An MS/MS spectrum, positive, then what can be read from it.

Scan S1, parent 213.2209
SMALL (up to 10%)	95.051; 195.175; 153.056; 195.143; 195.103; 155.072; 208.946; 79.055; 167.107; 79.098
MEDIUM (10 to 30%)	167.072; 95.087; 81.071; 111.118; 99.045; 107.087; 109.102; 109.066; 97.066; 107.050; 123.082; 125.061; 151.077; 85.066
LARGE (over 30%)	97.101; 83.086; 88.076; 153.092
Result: C14H29O+; most likely C14H28O as [M+H]+. No structure assigned. It comes off at 0.5 min.

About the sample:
Source given for the study: drinking fountain
Mass spectrometer: Q Exactive
Preparation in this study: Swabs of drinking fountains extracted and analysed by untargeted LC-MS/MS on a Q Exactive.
Material: drinking fountain swab
Setting: public drinking fountain
Data set: Wide MS Course Human Habitat Group 5
MassIVE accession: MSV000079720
